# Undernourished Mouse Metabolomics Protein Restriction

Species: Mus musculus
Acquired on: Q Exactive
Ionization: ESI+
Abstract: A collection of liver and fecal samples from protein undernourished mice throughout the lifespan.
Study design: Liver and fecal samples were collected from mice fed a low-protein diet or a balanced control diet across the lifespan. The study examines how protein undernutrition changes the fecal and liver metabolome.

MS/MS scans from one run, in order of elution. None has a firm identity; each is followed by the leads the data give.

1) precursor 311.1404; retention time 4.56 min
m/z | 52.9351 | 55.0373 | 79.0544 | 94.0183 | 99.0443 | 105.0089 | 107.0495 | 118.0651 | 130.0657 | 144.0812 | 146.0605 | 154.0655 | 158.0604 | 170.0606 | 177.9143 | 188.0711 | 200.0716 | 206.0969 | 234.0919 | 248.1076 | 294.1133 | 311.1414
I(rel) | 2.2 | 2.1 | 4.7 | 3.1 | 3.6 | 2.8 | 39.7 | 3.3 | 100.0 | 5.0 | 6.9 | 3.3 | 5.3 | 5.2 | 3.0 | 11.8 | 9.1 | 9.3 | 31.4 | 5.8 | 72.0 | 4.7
ion | - | - | C6H7+ | - | - | - | C7H7O+ | - | C9H8N+ loss of C9H11NO3 | C10H10N+ loss of C8H9NO3 | C9H8NO+ loss of C9H11NO2 | - | C10H8NO+ loss of C8H11NO2 | C11H8NO+ loss of C7H11NO2 | - | C11H10NO2+ loss of C7H9NO | C12H10NO2+ loss of C6H9NO | C15H12N+ loss of C3H7NO3 | C16H12NO+ loss of C2H7NO2 | C17H14NO+ loss of CH5NO2 | C18H16NO3+ loss of NH3 | C18H19N2O3+ precursor
Result: Tentatively O=C(O)C(Cc1c[nH]c2ccccc12)NCc1ccc(O)cc1 or a related isomer (C18H18N2O3, [M+H]+).
Candidates for C18H18N2O3 [M+H]+, with the chance of each: O=C(O)C(Cc1c[nH]c2ccccc12)NCc1ccc(O)cc1 0.31 | not listed 0.69

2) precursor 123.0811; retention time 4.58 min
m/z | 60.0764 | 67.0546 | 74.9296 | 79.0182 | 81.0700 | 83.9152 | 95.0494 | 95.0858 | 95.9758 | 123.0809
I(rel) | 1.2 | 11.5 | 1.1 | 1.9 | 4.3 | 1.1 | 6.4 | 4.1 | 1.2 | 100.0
ion | - | C5H7+ loss of C3H4O | - | C5H3O+ loss of C3H8 | C6H9+ loss of C2H2O | - | C6H7O+ loss of C2H4 | C7H11+ loss of CO | - | C8H11O+ precursor
Result: C8H11O+; most likely C8H10O as [M+H]+. No structure assigned.
Candidates for C8H10O [M+H]+, with the chance of each: 4-Ethylphenol, CCc1ccc(O)cc1 0.17 | 2-Ethylphenol, CCc1ccccc1O 0.05 | 3-Ethylphenol, CCc1cccc(O)c1 0.05 | not listed 0.73

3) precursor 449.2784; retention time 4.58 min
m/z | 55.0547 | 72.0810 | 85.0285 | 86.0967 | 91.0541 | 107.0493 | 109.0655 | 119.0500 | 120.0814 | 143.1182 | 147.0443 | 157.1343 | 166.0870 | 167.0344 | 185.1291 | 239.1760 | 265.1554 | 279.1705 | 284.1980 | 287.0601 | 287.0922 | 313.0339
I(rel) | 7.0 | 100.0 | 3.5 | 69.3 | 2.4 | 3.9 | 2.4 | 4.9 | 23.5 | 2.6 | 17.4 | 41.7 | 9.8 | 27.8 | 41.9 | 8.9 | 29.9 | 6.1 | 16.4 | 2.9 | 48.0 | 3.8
ion | C4H7+ | C4H10N+ | - | C5H12N+ | - | - | - | C8H7O+ | C8H10N+ | - | C9H7O2+ | C8H17N2O+ | C9H12NO2+ | C8H7O4+ | C9H17N2O2+ | C13H23N2O2+ | C14H21N2O3+ loss of C9H16N2O2 | C15H23N2O3+ loss of C8H14N2O2 | C14H26N3O3+ loss of C9H11NO2 | - | - | -
Result: C23H37N4O5+; most likely C23H36N4O5 as [M+H]+. No structure assigned. Likely class: Polypeptides. This scan alone may not settle the call.

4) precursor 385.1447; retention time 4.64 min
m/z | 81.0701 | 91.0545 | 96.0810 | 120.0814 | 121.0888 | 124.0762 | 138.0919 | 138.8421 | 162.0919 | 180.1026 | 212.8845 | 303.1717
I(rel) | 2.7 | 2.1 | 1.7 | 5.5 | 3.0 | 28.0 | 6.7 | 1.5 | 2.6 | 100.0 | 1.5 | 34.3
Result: Low-mass fragments fit 138.0919 C8H12NO+, 124.0762 C7H10NO+, 120.0814 C8H10N+. Ranked ion formulas (unconfirmed): C17H25N2O6S+, score 0.48. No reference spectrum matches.

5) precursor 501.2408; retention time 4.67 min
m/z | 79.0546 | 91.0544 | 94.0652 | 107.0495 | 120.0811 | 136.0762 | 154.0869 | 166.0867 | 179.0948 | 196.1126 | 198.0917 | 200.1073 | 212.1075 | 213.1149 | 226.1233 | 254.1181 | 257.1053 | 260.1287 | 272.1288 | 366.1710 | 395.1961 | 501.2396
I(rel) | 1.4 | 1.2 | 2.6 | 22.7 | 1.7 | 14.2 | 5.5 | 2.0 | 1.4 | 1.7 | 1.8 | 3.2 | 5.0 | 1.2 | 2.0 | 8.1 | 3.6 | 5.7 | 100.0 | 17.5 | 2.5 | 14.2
ion | - | - | - | C7H7O+ | - | C8H10NO+ | C8H12NO2+ | - | - | - | - | - | C14H14NO+ | - | - | C16H16NO2+ | - | C15H18NO3+ | C16H18NO3+ | C22H24NO4+ loss of C8H9NO | - | C30H33N2O5+ precursor
Result: Best ion formula, uncertain: C30H33N2O5+.

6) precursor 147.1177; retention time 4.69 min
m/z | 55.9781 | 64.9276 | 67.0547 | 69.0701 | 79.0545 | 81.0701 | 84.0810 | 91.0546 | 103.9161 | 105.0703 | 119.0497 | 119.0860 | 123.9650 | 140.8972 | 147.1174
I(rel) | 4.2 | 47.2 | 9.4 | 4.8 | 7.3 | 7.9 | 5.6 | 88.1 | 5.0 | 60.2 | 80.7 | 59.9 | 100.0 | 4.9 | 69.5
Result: Best ion formula, uncertain: C11H15+. May be an in-source fragment.

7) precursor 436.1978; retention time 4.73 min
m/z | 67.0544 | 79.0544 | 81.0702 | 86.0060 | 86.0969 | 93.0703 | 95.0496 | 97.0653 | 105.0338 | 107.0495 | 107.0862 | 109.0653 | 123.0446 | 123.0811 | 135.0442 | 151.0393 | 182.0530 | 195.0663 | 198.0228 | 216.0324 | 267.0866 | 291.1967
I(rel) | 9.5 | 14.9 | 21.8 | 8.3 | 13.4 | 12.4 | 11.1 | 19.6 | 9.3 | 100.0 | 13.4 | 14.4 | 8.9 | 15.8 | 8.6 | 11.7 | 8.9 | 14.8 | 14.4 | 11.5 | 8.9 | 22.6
ion | C5H7+ | C6H7+ | C6H9+ | - | - | C7H9+ | C6H7O+ | C6H9O+ | C7H5O+ | C7H7O+ | C8H11+ | C7H9O+ | C7H7O2+ | C8H11O+ | C8H7O2+ | C8H7O3+ | - | C10H11O4+ | - | - | C13H15O6+ loss of C9H15NO2 | C18H27O3+ loss of C4H3NO5
Result: Tentatively syringaresinol, COc1cc(C2OCC3C(c4cc(OC)c(O)c(OC)c4)OCC23)cc(OC)c1O (C22H26O8, [M+NH4]+).
Candidates for C22H26O8 [M+NH4]+, with the chance of each: syringaresinol, COc1cc(C2OCC3C(c4cc(OC)c(O)c(OC)c4)OCC23)cc(OC)c1O 0.62 | not listed 0.38

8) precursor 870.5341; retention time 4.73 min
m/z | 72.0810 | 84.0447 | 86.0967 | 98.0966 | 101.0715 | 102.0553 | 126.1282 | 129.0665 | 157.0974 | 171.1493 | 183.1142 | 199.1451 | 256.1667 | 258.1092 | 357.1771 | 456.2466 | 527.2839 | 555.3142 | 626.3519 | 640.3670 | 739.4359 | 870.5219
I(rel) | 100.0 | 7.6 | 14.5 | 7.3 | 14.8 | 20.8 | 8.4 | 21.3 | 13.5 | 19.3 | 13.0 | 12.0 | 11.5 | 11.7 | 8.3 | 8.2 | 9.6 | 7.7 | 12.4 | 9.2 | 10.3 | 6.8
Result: Low-mass fragments fit 129.0665 C5H9N2O2+, 126.1282 C8H16N+, 102.0553 C4H8NO2+, 101.0715 C4H9N2O+, 98.0966 C6H12N+, 86.0967 C5H12N+, 84.0447 C4H6NO+, 72.0810 C4H10N+. No confident formula. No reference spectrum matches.

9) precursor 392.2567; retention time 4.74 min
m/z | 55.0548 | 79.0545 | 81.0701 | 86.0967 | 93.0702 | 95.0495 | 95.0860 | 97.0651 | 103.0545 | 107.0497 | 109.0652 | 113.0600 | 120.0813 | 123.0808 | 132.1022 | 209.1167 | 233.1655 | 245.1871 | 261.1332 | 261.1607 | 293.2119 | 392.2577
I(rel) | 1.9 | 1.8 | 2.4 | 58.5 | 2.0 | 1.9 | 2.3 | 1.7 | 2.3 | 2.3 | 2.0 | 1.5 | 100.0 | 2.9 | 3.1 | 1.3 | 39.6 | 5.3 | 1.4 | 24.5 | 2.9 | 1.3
ion | - | - | - | C5H12N+ | - | - | - | - | - | - | - | - | C8H10N+ | - | - | - | C14H21N2O+ loss of C7H13NO3 | C12H25N2O3+ loss of C9H9NO | - | C15H21N2O2+ loss of C6H13NO2 | - | C21H34N3O4+ precursor
Result: Tentatively Phe-Leu-Ile, CCC(C)C(NC(=O)C(CC(C)C)NC(=O)C(N)Cc1ccccc1)C(=O)O or a related isomer (C21H33N3O4, [M+H]+). Likely class: Polypeptides.

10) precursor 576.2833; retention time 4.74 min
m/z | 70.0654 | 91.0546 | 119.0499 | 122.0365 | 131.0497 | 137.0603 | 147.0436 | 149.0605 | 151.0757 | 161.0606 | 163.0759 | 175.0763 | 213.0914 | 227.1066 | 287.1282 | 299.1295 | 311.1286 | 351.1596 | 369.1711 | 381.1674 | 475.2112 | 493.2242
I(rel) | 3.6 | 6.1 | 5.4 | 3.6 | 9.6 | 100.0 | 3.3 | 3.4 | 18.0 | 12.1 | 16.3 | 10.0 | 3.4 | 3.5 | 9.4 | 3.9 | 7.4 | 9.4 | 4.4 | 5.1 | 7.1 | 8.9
ion | - | C7H7+ | C8H7O+ | - | C9H7O+ | C8H9O2+ | - | - | C9H11O2+ | C10H9O2+ | C10H11O2+ | C11H11O2+ | - | - | C17H19O4+ | - | C19H19O4+ | C22H23O4+ | C22H25O5+ | - | C29H31O6+ loss of CH11NO4 | C29H33O7+ loss of CH9NO3
Result: Tentatively COc1cc(CC(CO)C(CO)Cc2ccc(OC(CO)C(O)c3ccc(O)c(OC)c3)c(OC)c2)ccc1O or a related isomer (C30H38O10, [M+NH4]+). Likely class: Dibenzylbutane lignans.
Candidates for C30H38O10 [M+NH4]+, with the chance of each: COc1cc(CC(CO)C(CO)Cc2ccc(OC(CO)C(O)c3ccc(O)c(OC)c3)c(OC)c2)ccc1O 0.33 | not listed 0.67

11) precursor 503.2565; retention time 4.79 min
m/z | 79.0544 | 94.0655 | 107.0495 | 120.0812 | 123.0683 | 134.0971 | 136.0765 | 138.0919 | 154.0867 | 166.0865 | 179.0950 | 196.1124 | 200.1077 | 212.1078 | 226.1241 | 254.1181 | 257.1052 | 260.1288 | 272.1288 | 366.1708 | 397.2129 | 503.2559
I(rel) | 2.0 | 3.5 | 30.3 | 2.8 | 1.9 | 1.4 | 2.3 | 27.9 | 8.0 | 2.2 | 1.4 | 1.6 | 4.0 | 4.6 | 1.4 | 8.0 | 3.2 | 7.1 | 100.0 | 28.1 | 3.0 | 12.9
ion | - | - | C7H7O+ | - | - | - | - | C8H12NO+ | C8H12NO2+ | - | - | - | C13H14NO+ | C14H14NO+ | - | C16H16NO2+ | - | C15H18NO3+ | C16H18NO3+ | C22H24NO4+ loss of C8H11NO | - | C30H35N2O5+ precursor
Result: Best ion formula, uncertain: C30H35N2O5+.

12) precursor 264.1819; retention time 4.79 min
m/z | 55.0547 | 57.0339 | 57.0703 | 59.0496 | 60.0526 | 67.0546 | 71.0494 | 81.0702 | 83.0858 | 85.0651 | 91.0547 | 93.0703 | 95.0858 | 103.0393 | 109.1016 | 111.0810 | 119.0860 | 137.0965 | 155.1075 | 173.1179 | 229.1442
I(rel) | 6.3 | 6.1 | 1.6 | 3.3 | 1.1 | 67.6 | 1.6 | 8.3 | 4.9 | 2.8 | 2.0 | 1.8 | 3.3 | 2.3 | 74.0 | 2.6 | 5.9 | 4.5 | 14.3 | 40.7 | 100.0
ion | C4H7+ | C3H5O+ | - | - | - | C5H7+ loss of C7H19NO5 | - | C6H9+ loss of C6H17NO5 | C6H11+ loss of C6H15NO5 | - | - | - | - | - | C8H13+ loss of C4H13NO5 | - | C9H11+ loss of C3H15NO5 | C9H13O+ loss of C3H13NO4 | C9H15O2+ loss of C3H11NO3 | C9H17O3+ loss of C3H9NO2 | C12H21O4+ loss of H2O + NH3
Result: Tentatively the lipid MG 9:1;O (C12H22O5, [M+NH4]+).

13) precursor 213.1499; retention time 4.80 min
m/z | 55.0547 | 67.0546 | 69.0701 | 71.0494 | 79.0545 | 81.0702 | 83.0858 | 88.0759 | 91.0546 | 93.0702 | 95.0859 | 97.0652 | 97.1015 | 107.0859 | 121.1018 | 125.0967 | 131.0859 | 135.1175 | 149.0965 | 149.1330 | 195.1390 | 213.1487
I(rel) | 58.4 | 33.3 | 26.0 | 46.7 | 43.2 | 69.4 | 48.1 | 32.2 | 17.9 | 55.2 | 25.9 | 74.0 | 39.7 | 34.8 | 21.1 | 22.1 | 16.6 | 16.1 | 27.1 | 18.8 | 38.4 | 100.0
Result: Precursor loses H2O to 195.1390, CH2O2 + H2O to 149.1330. Low-mass fragments fit 149.1330 C11H17+, 135.1175 C10H15+, 125.0967 C8H13O+, 121.1018 C9H13+, 107.0859 C8H11+, 97.1015 C7H13+, 97.0652 C6H9O+, 95.0859 C7H11+, 93.0702 C7H9+, 83.0858 C6H11+, 81.0702 C6H9+, 79.0545 C6H7+, 71.0494 C4H7O+, 69.0701 C5H9+, 67.0546 C5H7+, 55.0547 C4H7+. No confident formula. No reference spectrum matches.

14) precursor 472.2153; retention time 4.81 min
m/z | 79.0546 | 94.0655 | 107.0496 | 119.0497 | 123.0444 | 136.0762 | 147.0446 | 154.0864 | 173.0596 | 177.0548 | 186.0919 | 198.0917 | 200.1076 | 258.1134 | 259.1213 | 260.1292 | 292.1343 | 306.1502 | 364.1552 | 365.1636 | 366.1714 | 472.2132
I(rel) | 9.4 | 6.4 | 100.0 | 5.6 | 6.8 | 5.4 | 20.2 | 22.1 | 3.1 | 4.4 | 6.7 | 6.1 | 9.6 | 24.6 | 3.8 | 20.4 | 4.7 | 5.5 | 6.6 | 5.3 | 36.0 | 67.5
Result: Low-mass fragments fit 136.0762 C8H10NO+, 107.0496 C7H7O+, 94.0655 C6H8N+, 79.0546 C6H7+. Ranked ion formulas (unconfirmed): C29H30NO5+, score 0.33. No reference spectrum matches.

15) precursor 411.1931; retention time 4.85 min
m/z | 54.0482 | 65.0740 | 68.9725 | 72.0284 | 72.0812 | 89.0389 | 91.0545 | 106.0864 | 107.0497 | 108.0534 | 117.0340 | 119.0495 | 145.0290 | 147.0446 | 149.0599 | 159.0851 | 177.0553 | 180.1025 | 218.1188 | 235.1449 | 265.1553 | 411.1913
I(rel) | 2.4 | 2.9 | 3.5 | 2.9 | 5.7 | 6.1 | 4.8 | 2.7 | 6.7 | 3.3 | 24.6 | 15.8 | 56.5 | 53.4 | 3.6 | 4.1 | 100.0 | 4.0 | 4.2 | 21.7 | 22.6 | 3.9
ion | - | - | - | - | C4H10N+ | C7H5+ | C7H7+ benzyl/tropylium | - | C7H7O+ | - | C8H5O+ | C8H7O+ from *C=Cc1ccc(O)cc1 | C9H5O2+ | C9H7O2+ coumaroyl acylium | - | - | C10H9O3+ feruloyl acylium | - | C13H16NO2+ from *CCCCNC(=O)C=Cc1ccc(O)cc1 | C13H19N2O2+ from *NCCCCNC(=O)C=Cc1ccc(O)cc1 | C14H21N2O3+ loss of C9H6O2 | C23H27N2O5+ precursor
Result: [M+H]+ of C23H26N2O5, probably COc1cc(C=CC(=O)NCCCCNC(=O)C=Cc2ccc(O)cc2)ccc1O. Likely class: Cinnamic acids and derivatives.
Candidates for C23H26N2O5 [M+H]+, with the chance of each: COc1cc(C=CC(=O)NCCCCNC(=O)C=Cc2ccc(O)cc2)ccc1O 0.73 | Coumaroyl feruloylputrescine, COc1cc(C=CC(=O)N(CCCCN)C(=O)C=Cc2ccc(O)cc2)ccc1O 0.04 | not listed 0.23

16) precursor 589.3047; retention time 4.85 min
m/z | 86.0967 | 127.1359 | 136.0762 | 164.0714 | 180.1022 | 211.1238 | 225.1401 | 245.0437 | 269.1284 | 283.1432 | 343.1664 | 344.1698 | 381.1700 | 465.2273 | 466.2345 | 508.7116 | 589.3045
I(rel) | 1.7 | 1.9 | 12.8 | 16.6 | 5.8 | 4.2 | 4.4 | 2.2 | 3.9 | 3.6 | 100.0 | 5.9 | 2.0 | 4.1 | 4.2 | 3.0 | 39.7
ion | - | - | C8H10NO+ | C9H10NO2+ | C10H14NO2+ | C14H15N2+ | C15H17N2+ | - | - | - | C19H23N2O4+ | - | - | - | C26H32N3O5+ loss of C7H9NO | - | C33H41N4O6+ precursor
Result: Tentatively C=CC1=C(C)C(CC2=NC(=Cc3[nH]c(CC4NC(=O)C(C)=C4CC)c(C)c3CCC(=O)O)C(CCC(=O)O)=C2C)NC1=O (C33H40N4O6, [M+H]+). Likely class: Tetrapyrroles and derivatives.
Candidates for C33H40N4O6 [M+H]+, with the chance of each: C=CC1=C(C)C(CC2=NC(=Cc3[nH]c(CC4NC(=O)C(C)=C4CC)c(C)c3CCC(=O)O)C(CCC(=O)O)=C2C)NC1=O 0.64 | not listed 0.36

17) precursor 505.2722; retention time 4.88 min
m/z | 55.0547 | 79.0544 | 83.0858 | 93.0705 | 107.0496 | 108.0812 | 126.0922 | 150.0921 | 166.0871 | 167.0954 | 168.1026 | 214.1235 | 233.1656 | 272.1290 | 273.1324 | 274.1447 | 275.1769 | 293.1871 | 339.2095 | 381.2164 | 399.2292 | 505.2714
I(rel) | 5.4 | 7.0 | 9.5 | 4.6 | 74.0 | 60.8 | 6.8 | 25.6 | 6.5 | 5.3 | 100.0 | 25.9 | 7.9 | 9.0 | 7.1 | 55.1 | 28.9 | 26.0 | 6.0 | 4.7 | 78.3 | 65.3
ion | C4H7+ | C6H7+ | C6H11+ | C7H9+ | C7H7O+ | C7H10N+ | C7H12NO+ | C9H12NO+ | C9H12NO2+ | - | C9H14NO2+ | C14H16NO+ | C14H21N2O+ | C16H18NO3+ | - | C16H20NO3+ | C16H23N2O2+ | C16H25N2O3+ | C21H27N2O2+ loss of C9H10O3 | - | C23H31N2O4+ loss of C7H6O | C30H37N2O5+ precursor
Result: Best ion formula, uncertain: C30H37N2O5+.

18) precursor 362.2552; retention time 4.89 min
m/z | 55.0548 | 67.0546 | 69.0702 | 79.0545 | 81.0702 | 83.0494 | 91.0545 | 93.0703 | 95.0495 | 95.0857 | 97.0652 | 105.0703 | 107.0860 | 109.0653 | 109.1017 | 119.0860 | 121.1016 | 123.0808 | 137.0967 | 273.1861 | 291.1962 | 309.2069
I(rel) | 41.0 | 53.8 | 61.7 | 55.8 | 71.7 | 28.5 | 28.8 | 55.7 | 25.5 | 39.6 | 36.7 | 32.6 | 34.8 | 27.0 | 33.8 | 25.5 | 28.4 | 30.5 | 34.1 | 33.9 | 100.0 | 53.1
ion | C4H7+ | C5H7+ | C5H9+ | C6H7+ | C6H9+ | C5H7O+ | C7H7+ | C7H9+ | C6H7O+ | C7H11+ | C6H9O+ | C8H9+ | C8H11+ | C7H9O+ | C8H13+ | C9H11+ | C9H13+ | C8H11O+ | C9H13O+ | C18H25O2+ loss of H11NO4 | C18H27O3+ loss of H9NO3 | C18H29O4+ loss of 2 H2O + NH3
Result: Tentatively delta14-9-PhytoF, CCC(O)C=CC(O)C1CC(O)C(CCCCCCCC(=O)O)O1 or a related isomer (C18H32O6, [M+NH4]+).
Candidates for C18H32O6 [M+NH4]+, with the chance of each: delta14-10-PhytoF, CCC(O)C=CC1OC(C(O)CCCCCCCC(=O)O)CC1O 0.12 | delta14-9-PhytoF, CCC(O)C=CC(O)C1CC(O)C(CCCCCCCC(=O)O)O1 0.06 | FA 18:2+4O, CCC(O)C1CC(O)C(C=CC(O)CCCCCCCC(=O)O)O1 0.06 | delta10-13-PhytoF, CCC1OC(C(O)C=CC(O)CCCCCCCC(=O)O)CC1O 0.05 | not listed 0.71

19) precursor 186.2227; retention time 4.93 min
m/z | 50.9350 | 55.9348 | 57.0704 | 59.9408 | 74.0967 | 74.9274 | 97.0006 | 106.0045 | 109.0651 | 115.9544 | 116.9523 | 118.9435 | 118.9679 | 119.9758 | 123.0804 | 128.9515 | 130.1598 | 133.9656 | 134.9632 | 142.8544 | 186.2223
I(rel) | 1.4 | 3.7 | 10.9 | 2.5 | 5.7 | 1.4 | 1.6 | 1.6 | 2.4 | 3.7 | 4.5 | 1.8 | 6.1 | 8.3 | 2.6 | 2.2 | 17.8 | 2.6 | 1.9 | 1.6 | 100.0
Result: The ion is C12H28N+.

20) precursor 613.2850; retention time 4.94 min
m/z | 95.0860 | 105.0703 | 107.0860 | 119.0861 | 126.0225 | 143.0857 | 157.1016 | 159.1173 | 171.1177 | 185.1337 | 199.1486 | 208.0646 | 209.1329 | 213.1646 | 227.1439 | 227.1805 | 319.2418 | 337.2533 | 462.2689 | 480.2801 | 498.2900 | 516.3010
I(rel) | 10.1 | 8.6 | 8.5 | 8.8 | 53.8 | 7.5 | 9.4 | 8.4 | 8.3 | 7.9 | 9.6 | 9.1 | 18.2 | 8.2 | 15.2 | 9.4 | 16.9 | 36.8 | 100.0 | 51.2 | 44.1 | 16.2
ion | C7H11+ | C8H9+ | C8H11+ | C9H11+ | C2H8NO3S+ | C11H11+ | C12H13+ | C12H15+ | C13H15+ | C14H17+ | C15H19+ | C7H14NO4S+ | - | C16H21+ | C16H19O+ | C17H23+ | - | - | - | C22H42NO10+ loss of C4H7NS2 | - | C26H46NO7S+ loss of H3NO3S
Result: Tentatively 3-Sulfocholyltaurine, CC(CCC(=O)NCCS(=O)(=O)O)C1CCC2C3C(O)CC4CC(OS(=O)(=O)O)CCC4(C)C3CC(O)C12C or a related isomer (C26H45NO10S2, [M+NH4]+).
Candidates for C26H45NO10S2 [M+NH4]+, with the chance of each: 3-Sulfocholyltaurine, CC(CCC(=O)NCCS(=O)(=O)O)C1CCC2C3C(O)CC4CC(OS(=O)(=O)O)CCC4(C)C3CC(O)C12C 0.26 | CC(CCC(=O)NCCS(=O)(=O)O)C1CCC2C3C(OS(=O)(=O)O)CC4CC(O)CCC4(C)C3CC(O)C12C 0.16 | not listed 0.58

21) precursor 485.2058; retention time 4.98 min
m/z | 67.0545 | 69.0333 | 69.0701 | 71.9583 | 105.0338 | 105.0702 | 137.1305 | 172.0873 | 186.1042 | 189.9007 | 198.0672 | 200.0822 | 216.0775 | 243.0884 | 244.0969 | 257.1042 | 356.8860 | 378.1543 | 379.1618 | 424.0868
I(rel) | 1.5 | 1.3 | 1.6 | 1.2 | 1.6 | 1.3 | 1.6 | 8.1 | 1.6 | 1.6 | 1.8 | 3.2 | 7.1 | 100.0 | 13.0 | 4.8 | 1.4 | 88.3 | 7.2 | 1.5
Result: Low-mass fragments fit 172.0873 C10H10N3+. Ranked ion formulas (unconfirmed): C24H29N4O7+, score 0.09. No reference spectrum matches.

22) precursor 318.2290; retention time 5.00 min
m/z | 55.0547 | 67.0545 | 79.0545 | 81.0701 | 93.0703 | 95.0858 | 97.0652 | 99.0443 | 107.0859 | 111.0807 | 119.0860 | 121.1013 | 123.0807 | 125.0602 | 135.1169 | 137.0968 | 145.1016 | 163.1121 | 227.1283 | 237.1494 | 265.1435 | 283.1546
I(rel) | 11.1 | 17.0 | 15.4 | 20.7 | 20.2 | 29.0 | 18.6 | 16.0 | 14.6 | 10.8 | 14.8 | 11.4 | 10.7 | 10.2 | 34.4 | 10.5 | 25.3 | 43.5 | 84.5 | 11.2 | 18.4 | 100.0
ion | C4H7+ | C5H7+ | C6H7+ | C6H9+ | C7H9+ | C7H11+ | C6H9O+ | C5H7O2+ | C8H11+ | C7H11O+ | C9H11+ loss of C7H21NO5 | C9H13+ loss of C7H19NO5 | C8H11O+ loss of C8H21NO4 | C7H9O2+ loss of C9H23NO3 | C10H15+ loss of C6H17NO5 | C9H13O+ loss of C7H19NO4 | C11H13+ loss of C5H19NO5 | C11H15O+ loss of C5H17NO4 | - | C14H21O3+ loss of C2H11NO2 | - | -
Result: Best ion formula, uncertain: C16H32NO5+. This scan alone may not settle the call.
